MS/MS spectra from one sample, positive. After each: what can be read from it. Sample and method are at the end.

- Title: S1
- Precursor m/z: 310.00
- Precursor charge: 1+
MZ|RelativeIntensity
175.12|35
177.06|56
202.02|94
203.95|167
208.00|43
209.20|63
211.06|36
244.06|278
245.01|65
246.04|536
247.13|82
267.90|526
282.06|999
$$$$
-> Likely inorganic or metal-containing ion. This scan alone may not settle the call. It comes off at 0.7 min. Energy setting: 35.

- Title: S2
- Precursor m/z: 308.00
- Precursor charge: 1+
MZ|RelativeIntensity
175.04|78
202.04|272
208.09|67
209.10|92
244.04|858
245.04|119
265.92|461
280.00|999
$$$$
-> Likely inorganic or metal-containing ion. This scan alone may not settle the call. It comes off at 0.8 min. Energy setting: 35.

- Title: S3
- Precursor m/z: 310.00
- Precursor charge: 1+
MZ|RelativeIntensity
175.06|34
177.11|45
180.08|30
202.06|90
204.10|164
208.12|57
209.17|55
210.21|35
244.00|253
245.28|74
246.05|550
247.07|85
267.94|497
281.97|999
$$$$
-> Likely inorganic or metal-containing ion. This scan alone may not settle the call. It comes off at 0.7 min. Energy setting: 35.

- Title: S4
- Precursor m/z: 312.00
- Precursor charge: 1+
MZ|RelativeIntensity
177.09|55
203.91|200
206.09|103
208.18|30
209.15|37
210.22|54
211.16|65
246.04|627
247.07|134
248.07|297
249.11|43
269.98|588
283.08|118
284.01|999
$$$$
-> Likely inorganic or metal-containing ion. This scan alone may not settle the call. It comes off at 0.7 min. Energy setting: 35.

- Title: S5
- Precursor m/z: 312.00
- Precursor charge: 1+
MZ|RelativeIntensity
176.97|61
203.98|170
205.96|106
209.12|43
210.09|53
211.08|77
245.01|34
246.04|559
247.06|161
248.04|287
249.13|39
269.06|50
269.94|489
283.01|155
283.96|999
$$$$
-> Likely inorganic or metal-containing ion. This scan alone may not settle the call. It comes off at 0.7 min. Energy setting: 35.

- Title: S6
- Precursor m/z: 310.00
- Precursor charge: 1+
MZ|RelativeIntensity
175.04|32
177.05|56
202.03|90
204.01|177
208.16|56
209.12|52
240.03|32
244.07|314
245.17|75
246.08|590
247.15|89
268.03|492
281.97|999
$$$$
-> Likely inorganic or metal-containing ion. This scan alone may not settle the call. It comes off at 0.9 min. Energy setting: 35.

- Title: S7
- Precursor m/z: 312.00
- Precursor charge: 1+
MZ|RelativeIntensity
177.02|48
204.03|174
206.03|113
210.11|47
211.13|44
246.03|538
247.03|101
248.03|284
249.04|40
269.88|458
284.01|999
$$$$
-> Likely inorganic or metal-containing ion. This scan alone may not settle the call. It comes off at 0.8 min. Energy setting: 35.

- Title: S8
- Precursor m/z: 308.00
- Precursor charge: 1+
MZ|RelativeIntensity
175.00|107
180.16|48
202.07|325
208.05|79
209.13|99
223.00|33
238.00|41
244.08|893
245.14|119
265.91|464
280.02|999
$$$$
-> Likely inorganic or metal-containing ion. This scan alone may not settle the call. It comes off at 0.9 min. Energy setting: 35.

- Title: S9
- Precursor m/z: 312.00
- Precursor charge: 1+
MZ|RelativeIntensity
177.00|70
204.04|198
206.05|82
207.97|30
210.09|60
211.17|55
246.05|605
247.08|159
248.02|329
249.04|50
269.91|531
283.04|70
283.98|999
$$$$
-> Likely inorganic or metal-containing ion. This scan alone may not settle the call. It comes off at 0.8 min. Energy setting: 35.

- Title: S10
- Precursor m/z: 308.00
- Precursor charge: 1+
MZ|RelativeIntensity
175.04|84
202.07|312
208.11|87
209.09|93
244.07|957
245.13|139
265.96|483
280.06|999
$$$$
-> Likely inorganic or metal-containing ion. This scan alone may not settle the call. It comes off at 0.7 min. Energy setting: 35.

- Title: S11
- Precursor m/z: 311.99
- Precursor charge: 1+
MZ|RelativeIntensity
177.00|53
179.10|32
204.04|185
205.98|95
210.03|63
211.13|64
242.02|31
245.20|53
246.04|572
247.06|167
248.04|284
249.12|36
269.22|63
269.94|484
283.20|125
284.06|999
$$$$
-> Likely inorganic or metal-containing ion. This scan alone may not settle the call. It comes off at 0.8 min. Energy setting: 35.

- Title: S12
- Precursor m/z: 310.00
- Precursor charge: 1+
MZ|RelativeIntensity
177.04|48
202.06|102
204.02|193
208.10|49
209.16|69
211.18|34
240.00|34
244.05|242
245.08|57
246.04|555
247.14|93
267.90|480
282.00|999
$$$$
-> Likely inorganic or metal-containing ion. This scan alone may not settle the call. It comes off at 0.8 min. Energy setting: 35.

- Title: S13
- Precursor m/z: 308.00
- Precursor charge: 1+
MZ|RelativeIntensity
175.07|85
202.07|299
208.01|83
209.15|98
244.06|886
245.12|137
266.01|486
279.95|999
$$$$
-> Likely inorganic or metal-containing ion. This scan alone may not settle the call. It comes off at 0.9 min. Energy setting: 35.

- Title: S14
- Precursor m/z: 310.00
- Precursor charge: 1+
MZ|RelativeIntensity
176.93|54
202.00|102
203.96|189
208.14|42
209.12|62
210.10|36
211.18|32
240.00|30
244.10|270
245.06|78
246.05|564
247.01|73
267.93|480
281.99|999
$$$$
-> Likely inorganic or metal-containing ion. This scan alone may not settle the call. It comes off at 0.8 min. Energy setting: 35.

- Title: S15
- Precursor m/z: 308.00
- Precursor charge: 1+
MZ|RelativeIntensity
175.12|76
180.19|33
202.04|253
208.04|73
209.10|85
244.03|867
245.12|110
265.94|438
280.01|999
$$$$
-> Likely inorganic or metal-containing ion. This scan alone may not settle the call. It comes off at 0.8 min. Energy setting: 35.

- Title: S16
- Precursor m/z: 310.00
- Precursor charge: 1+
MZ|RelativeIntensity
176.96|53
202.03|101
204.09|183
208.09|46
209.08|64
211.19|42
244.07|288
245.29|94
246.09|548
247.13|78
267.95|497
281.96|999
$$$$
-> Likely inorganic or metal-containing ion. This scan alone may not settle the call. It comes off at 0.9 min. Energy setting: 35.

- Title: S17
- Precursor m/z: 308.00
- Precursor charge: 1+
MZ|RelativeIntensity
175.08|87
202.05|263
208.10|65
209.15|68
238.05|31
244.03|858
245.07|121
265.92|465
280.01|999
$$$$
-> Likely inorganic or metal-containing ion. This scan alone may not settle the call. It comes off at 0.9 min. Energy setting: 35.

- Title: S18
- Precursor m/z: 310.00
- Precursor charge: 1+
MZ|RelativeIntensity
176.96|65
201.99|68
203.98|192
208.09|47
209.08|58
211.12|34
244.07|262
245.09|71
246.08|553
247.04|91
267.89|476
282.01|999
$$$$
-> Likely inorganic or metal-containing ion. This scan alone may not settle the call. It comes off at 0.9 min. Energy setting: 35.

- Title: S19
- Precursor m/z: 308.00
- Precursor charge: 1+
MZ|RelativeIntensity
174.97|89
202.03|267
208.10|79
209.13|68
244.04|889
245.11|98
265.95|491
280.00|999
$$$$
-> Likely inorganic or metal-containing ion. This scan alone may not settle the call. It comes off at 0.7 min. Energy setting: 35.

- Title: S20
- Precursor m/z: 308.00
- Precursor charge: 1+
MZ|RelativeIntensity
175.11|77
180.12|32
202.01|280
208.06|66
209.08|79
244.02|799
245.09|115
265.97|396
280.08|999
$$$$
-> Likely inorganic or metal-containing ion. This scan alone may not settle the call. It comes off at 0.9 min. Energy setting: 35.

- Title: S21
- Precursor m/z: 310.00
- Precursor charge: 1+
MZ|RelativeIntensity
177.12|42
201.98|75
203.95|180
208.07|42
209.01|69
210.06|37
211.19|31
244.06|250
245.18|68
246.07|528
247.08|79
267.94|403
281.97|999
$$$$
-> Likely inorganic or metal-containing ion. This scan alone may not settle the call. It comes off at 0.8 min. Energy setting: 35.

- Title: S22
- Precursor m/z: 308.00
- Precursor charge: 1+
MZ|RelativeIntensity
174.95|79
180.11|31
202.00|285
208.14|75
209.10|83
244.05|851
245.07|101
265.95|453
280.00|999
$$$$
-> Likely inorganic or metal-containing ion. This scan alone may not settle the call. It comes off at 1.0 min. Energy setting: 35.

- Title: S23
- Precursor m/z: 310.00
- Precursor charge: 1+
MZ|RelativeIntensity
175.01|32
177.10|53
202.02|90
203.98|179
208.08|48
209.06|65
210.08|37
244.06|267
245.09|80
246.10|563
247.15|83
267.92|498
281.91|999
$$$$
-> Likely inorganic or metal-containing ion. This scan alone may not settle the call. It comes off at 0.7 min. Energy setting: 35.

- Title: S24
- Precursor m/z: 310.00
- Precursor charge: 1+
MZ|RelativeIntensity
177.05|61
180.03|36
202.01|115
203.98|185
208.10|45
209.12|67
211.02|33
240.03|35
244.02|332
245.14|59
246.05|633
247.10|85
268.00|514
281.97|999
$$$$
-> Likely inorganic or metal-containing ion. This scan alone may not settle the call. It comes off at 0.9 min. Energy setting: 35.

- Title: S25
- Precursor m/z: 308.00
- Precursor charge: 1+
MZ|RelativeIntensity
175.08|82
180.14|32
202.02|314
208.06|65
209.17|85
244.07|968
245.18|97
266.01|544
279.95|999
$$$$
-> Likely inorganic or metal-containing ion. This scan alone may not settle the call. It comes off at 0.8 min. Energy setting: 35.

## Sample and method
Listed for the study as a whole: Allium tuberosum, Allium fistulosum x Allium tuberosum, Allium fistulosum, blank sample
Mass spectrometer: LTQ-FT (Thermo Fisher Scientific)
Run details: tissue: leaf; organism: Allium fistulosum; cultivar: Nissatonegi
Project: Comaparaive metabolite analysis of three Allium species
